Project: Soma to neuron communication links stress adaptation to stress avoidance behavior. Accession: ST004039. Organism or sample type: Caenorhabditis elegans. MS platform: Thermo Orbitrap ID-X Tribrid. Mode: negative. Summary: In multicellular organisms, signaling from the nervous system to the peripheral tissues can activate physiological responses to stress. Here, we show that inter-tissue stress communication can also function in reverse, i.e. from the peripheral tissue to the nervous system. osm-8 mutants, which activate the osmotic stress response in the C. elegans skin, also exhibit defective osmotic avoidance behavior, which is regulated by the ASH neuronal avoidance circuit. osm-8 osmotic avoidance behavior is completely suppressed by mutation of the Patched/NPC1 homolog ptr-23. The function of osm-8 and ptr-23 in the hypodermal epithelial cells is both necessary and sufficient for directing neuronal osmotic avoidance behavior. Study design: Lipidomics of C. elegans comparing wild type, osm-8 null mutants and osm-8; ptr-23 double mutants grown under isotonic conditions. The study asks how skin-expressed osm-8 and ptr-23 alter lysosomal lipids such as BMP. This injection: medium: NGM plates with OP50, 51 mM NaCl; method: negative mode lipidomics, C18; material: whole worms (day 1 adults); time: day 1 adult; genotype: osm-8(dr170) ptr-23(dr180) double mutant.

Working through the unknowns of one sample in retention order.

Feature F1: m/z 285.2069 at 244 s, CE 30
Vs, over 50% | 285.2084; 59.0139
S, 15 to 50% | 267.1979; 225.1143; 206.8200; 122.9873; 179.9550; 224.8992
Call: Best ion formula, uncertain: C16H29O4-. The spectrum may be mixed.

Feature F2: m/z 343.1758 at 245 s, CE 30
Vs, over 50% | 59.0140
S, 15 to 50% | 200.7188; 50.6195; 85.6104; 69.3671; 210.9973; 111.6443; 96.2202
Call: The ion is C17H27O7-. This scan alone may not settle the call. Some main peaks are unassigned, so the spectrum may be mixed. The spectrum may be mixed.

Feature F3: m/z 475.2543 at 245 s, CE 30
Vs, over 50% | 59.0139 [C2H3O2-]
S, 15 to 50% | 270.2339; 368.7701; 372.3742
Call: Best ion formula, uncertain: C23H39O10-. This ion alone may not settle the call. Estimated probability 0.76. The spectrum may be mixed.

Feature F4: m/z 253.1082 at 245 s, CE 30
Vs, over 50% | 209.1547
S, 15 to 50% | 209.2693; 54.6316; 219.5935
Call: Best ion formula, uncertain: C13H17O5-. This ion alone may not settle the call. The spectrum may be mixed.

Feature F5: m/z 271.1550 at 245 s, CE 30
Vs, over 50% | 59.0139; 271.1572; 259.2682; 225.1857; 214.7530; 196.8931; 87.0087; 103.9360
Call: The ion is C14H23O5-. This scan alone may not settle the call. The spectrum may be mixed.

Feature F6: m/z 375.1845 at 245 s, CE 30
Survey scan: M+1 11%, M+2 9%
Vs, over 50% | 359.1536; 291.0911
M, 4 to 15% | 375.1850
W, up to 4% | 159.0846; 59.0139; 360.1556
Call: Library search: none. Tentative formulas, best first: C18H31O6S- 0.40.

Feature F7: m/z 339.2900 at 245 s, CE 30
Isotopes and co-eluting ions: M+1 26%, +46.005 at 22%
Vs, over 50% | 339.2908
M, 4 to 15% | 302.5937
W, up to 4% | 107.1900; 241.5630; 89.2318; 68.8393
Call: Best ion formula, uncertain: C21H39O3-. This scan alone may not settle the call.

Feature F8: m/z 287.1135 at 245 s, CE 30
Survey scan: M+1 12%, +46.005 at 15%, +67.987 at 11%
Vs, over 50% | 59.0138 [C2H3O2-]
M, 4 to 15% | 287.1131 [precursor]; 227.9746; 203.9739; 87.0089 [C3H3O3-]; 145.0513 [C6H9O4-]; 113.0609 [C6H9O2-]
Call: Best ion formula, uncertain: C13H19O7-. Estimated probability 0.56.

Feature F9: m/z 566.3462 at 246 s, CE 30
Vs, over 50% | 103.0400 [C4H7O3-]
S, 15 to 50% | 283.2640 [C18H35O2-]; 61.9884; 192.0972; 523.8557; 133.9996
Call: Best ion formula, uncertain: C27H53NO9P-. Estimated probability 0.56. The spectrum may be mixed.

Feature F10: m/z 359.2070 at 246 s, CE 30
Vs, over 50% | 59.0138 [C2H3O2-]
S, 15 to 50% | 113.0604 [C6H9O2-]; 88.9654; 135.0762
Call: Best ion formula, uncertain: C18H31O7-. Estimated probability 0.89. The spectrum may be mixed.

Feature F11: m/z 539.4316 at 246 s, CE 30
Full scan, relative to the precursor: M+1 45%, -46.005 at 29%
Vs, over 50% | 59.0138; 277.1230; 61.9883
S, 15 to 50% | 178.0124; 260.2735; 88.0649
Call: Best ion formula, uncertain: C32H59O6-. This scan alone may not settle the call.

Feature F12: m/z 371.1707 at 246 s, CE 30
Vs, over 50% | 59.0139 [C2H3O2-]
S, 15 to 50% | 160.9506; 62.3213
Call: The ion is C18H27O8-. This scan alone may not settle the call. Estimated probability 0.97. The spectrum may be mixed.

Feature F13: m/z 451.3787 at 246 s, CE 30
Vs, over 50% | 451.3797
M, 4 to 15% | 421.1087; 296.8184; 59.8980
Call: The ion is C28H51O4-. This scan alone may not settle the call. The spectrum may be mixed.

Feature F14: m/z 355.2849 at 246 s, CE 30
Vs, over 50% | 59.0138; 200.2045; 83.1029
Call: The ion is C21H39O4-. The spectrum may be mixed.

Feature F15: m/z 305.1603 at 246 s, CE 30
Vs, over 50% | 59.0138 [C2H3O2-]
S, 15 to 50% | 113.0608 [C6H9O2-]; 141.0161; 74.9566
Call: Best ion formula, uncertain: C14H25O7-. This scan alone may not settle the call. Estimated probability 0.88. The spectrum may be mixed.
